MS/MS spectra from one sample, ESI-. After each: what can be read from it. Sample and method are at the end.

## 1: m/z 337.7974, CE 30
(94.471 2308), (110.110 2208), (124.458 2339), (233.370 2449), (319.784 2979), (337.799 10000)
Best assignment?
Likely inorganic or metal-containing ion. A better scan would help confirm this. RT = 0.3 min

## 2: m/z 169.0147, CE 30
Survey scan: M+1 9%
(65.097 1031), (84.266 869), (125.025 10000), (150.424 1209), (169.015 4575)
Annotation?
C7H5O5-; most likely C7H6O5 as [M-H]-. No structure assigned. A better scan would help confirm this. RT = 0.3 min.
Candidates for C7H6O5 [M-H]-, with the chance of each: Gallic acid, O=C(O)c1cc(O)c(O)c(O)c1 0.30 | Phloroglucinol carboxylic acid, O=C(O)c1c(O)cc(O)cc1O 0.21 | 4-hydroxy-2-methyl-6-oxopyran-3-carboxylic acid, Cc1oc(=O)cc(O)c1C(=O)O 0.05 | 2,3,5-Trihydroxybenzoic acid, O=C(O)c1cc(O)cc(O)c1O 0.03 | none of these 0.41
Peaks: 169.015 C7H5O5- (precursor) | 125.025 C6H5O3- (loss of CO2)

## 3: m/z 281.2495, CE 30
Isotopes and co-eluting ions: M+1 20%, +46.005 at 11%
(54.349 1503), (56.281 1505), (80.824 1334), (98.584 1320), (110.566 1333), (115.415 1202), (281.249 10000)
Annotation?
Ion formula C18H33O2-; adduct and structure open. A better scan would help confirm this. RT = 0.3 min

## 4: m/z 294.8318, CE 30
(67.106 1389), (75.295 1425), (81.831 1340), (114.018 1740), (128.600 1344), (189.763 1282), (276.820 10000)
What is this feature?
Likely inorganic or metal-containing ion. A better scan would help confirm this. RT = 0.3 min

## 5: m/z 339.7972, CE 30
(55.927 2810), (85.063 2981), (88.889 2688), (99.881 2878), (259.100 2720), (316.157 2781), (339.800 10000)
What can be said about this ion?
Likely inorganic or metal-containing ion. A better scan would help confirm this. RT = 0.3 min

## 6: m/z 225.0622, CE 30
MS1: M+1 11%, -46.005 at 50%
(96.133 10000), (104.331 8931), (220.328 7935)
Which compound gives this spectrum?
Ion formula C7H13O8-; adduct and structure open. A better scan would help confirm this. Some main peaks are unassigned, so the spectrum may be mixed. RT = 0.3 min

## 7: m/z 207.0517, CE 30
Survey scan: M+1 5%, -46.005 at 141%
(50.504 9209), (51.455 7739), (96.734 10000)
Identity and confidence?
Ion formula C7H11O7-; adduct and structure open. A better scan would help confirm this. Some main peaks are unassigned, so the spectrum may be mixed. RT = 0.3 min

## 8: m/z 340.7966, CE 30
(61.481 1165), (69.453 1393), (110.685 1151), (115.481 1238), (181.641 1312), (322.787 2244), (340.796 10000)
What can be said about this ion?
Likely inorganic or metal-containing ion. A better scan would help confirm this. RT = 0.3 min

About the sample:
Organism or sample type: Acinetobacter johnsonii
Mass spectrometer: Thermo Orbitrap Exploris 120
Study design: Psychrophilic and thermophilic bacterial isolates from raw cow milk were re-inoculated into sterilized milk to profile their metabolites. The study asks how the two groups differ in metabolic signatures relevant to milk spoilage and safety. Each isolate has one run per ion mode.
Run details: material: sterilized milk culture; treatment: psychrophilic isolate inoculated, 6.5 C for 10 days; strain: isolate F22; method: negative ion mode; group: psychrophile
Title: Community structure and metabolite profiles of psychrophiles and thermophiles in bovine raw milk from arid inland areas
